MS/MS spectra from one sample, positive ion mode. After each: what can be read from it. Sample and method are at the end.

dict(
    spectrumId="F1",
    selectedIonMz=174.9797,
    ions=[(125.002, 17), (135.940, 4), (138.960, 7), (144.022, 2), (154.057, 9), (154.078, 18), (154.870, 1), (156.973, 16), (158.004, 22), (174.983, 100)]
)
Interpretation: Reads as inorganic or metal-containing ion. A better scan would help confirm this. Observed at 1.0 min.

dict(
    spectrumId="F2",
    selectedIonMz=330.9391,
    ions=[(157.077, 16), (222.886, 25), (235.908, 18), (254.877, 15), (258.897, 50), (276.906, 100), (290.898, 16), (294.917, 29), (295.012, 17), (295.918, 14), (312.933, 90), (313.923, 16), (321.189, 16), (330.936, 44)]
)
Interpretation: Losses from the precursor: 2 H2O to 294.917, 3 H2O to 276.906. Observed at 1.0 min.

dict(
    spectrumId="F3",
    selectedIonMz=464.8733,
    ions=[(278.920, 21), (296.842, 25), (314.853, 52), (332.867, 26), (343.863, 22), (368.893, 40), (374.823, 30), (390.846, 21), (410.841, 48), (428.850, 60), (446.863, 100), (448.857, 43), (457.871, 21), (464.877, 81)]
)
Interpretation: Losses from the precursor: H2O to 446.863, 2 H2O to 428.850, 3 H2O to 410.841. Observed at 1.1 min.

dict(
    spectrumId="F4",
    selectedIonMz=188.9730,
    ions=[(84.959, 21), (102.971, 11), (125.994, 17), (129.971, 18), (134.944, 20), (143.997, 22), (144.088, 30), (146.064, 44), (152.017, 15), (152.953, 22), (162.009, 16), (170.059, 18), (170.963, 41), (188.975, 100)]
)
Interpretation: Reads as inorganic or metal-containing ion. A better scan would help confirm this. Observed at 1.1 min.

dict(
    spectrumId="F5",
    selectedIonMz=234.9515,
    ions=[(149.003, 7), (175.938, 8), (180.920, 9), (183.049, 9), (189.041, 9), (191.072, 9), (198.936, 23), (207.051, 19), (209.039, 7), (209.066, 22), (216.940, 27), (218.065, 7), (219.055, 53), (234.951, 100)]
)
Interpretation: Reads as inorganic or metal-containing ion. A better scan would help confirm this. Observed at 1.1 min.

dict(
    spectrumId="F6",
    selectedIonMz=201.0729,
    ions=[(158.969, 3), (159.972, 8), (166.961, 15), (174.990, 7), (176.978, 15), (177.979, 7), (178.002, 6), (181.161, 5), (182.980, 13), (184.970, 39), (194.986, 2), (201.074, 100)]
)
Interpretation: Reads as inorganic or metal-containing ion. Observed at 1.1 min.

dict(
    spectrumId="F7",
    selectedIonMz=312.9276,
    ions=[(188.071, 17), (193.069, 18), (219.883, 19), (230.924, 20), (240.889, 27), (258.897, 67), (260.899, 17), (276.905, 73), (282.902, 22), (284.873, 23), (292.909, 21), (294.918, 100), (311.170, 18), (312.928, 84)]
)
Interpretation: Losses from the precursor: H2O to 294.918, 2 H2O to 276.905, 3 H2O to 258.897. Observed at 1.2 min.

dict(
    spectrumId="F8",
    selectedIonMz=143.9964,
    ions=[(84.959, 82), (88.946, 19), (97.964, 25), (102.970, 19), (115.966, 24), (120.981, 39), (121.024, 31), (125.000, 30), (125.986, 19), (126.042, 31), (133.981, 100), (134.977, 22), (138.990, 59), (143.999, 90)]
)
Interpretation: Reads as inorganic or metal-containing ion. A better scan would help confirm this. Observed at 1.2 min.

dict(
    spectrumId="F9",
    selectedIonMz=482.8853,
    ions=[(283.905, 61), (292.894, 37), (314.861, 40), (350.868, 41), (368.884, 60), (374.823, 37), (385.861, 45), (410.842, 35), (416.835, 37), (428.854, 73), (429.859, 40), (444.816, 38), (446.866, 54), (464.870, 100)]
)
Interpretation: Losses from the precursor: 2 H2O to 446.866, 3 H2O to 428.854. Observed at 1.2 min.

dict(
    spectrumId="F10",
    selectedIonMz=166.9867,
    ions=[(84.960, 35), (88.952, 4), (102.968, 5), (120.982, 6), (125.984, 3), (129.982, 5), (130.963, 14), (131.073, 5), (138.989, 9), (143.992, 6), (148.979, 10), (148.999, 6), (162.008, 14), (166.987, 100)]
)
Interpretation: Reads as inorganic or metal-containing ion. Observed at 1.3 min.

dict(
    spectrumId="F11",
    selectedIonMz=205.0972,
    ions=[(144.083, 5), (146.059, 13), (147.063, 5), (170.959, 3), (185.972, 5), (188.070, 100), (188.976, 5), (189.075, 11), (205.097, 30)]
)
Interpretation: Likely Tryptophan, NC(Cc1c[nH]c2ccccc12)C(=O)O (C11H12N2O2, [M+H]+). Likely class: Indoles and derivatives. A better scan would help confirm this. Observed at 1.3 min.
Peak formulas, by exact mass: 146.059 C9H8NO+ | 188.070 C11H10NO2+ | 205.097 C11H13N2O2+ precursor
Possible structures for C11H12N2O2 [M+H]+ (probability): Tryptophan, NC(Cc1c[nH]c2ccccc12)C(=O)O: 0.72 | other: 0.28

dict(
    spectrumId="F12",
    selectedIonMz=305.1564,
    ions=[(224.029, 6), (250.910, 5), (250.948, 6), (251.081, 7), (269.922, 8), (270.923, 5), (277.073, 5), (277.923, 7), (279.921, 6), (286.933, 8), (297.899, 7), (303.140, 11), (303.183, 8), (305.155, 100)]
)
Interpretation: Tentative composition C12H26NaO7+. Another ion of the same compound would help confirm this. Observed at 1.3 min.

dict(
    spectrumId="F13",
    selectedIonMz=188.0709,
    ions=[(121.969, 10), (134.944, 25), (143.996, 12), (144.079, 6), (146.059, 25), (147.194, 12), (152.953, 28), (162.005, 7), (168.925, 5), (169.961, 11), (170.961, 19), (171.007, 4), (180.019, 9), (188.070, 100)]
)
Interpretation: Ion formula C11H10NO2+; adduct and structure open. A better scan would help confirm this. Observed at 1.3 min.

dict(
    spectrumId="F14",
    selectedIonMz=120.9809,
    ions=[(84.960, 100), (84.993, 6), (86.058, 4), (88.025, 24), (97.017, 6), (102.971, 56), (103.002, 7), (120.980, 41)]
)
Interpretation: Losses from the precursor: H2O to 102.971, 2 H2O to 84.960. Observed at 1.3 min.

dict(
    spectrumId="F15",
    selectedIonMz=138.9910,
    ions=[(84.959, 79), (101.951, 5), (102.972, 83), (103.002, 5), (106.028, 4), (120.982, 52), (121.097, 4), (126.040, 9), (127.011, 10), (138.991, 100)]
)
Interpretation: Reads as calcium adduct ion (CaCH7O5+). Observed at 1.3 min.

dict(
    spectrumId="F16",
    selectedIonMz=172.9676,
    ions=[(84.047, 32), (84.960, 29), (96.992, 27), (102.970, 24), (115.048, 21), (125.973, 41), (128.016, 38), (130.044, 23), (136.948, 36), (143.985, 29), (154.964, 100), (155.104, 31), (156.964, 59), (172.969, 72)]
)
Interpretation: Reads as inorganic or metal-containing ion. A better scan would help confirm this. Observed at 1.4 min.

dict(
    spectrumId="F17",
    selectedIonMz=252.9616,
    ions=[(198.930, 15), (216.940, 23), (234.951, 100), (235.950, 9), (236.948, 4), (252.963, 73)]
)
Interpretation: Reads as inorganic or metal-containing ion. Observed at 1.4 min.

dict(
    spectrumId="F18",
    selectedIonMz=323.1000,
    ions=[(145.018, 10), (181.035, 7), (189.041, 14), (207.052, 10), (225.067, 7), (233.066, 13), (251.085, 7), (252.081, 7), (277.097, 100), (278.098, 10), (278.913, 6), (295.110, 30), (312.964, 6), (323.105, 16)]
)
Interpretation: Tentative composition C18H15N2O4+. A better scan would help confirm this. Observed at 1.5 min.
Peak formulas, by exact mass: 225.067 C13H9N2O2+ | 277.097 C17H13N2O2+ | 295.110 C17H15N2O3+ | 323.105 C18H15N2O4+ precursor

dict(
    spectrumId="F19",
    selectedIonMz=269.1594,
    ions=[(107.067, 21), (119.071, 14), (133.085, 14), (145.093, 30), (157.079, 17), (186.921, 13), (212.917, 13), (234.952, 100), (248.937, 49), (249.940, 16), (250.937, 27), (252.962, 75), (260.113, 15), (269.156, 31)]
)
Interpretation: Tentative composition C11H25O7+. A better scan would help confirm this. Some main peaks are unassigned, so the spectrum may be mixed. Observed at 1.5 min.

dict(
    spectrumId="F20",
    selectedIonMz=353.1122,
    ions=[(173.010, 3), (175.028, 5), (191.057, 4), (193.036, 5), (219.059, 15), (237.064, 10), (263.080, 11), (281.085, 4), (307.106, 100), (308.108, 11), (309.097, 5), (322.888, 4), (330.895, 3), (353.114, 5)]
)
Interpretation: Tentative composition C19H17N2O5+. A better scan would help confirm this. Observed at 1.5 min.
Peak formulas, by exact mass: 237.064 C14H9N2O2+ | 263.080 C16H11N2O2+ | 307.106 C18H15N2O3+ | 353.114 C19H17N2O5+ precursor

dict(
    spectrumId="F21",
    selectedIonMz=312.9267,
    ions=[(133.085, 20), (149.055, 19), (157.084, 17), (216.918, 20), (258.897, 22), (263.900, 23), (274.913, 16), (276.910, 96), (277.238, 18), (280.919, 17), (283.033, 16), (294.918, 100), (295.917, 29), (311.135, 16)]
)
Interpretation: Losses from the precursor: H2O to 294.918, 3 H2O to 258.897. Observed at 1.5 min.

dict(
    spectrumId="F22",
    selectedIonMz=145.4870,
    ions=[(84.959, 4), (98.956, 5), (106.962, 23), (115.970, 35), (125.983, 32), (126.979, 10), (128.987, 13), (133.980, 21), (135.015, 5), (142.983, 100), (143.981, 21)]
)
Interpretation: Reads as inorganic or metal-containing ion. A better scan would help confirm this. Observed at 1.6 min.

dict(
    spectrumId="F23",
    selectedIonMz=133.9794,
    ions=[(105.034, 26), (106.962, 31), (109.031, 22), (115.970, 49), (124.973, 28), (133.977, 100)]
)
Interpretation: Reads as inorganic or metal-containing ion. A better scan would help confirm this. Observed at 1.6 min.

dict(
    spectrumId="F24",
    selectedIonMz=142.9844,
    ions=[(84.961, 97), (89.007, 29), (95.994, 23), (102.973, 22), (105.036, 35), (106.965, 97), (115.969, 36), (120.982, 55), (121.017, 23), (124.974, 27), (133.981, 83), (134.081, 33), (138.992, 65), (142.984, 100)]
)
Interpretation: Reads as inorganic or metal-containing ion. Observed at 1.6 min.

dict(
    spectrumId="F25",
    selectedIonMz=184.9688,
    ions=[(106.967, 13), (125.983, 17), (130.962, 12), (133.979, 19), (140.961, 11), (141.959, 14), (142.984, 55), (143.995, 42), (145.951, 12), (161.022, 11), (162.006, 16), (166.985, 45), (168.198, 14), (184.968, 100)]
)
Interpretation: Reads as inorganic or metal-containing ion. A better scan would help confirm this. Observed at 1.6 min.

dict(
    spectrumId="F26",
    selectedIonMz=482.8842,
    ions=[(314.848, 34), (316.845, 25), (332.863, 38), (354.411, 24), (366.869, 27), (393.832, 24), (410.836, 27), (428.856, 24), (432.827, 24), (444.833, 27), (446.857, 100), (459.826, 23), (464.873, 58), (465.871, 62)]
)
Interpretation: Losses from the precursor: H2O to 464.873, 3 H2O to 428.856. Observed at 1.6 min.

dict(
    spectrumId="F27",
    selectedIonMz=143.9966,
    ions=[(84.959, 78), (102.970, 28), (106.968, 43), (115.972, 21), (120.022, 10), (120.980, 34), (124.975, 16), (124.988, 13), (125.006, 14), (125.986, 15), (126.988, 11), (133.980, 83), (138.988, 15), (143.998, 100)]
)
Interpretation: Reads as inorganic or metal-containing ion. Observed at 1.6 min.

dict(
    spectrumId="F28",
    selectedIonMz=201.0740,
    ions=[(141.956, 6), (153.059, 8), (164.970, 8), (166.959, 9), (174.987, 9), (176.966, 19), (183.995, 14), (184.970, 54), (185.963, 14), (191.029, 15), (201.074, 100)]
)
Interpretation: Reads as inorganic or metal-containing ion. A better scan would help confirm this. Observed at 1.7 min.

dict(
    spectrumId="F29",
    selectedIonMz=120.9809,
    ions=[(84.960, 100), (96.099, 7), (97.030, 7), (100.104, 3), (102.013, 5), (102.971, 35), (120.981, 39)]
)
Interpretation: Losses from the precursor: H2O to 102.971, 2 H2O to 84.960. Observed at 1.7 min.

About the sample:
Species: Homo sapiens
Mass spectrometer: maXis
Clinical group: healthy
Method: C18 reverse phase, ESI positive, maXis
Extract: ethanol-water 1:1
Material: facial skin swab
Data set: Shiseido skin samples
Accession: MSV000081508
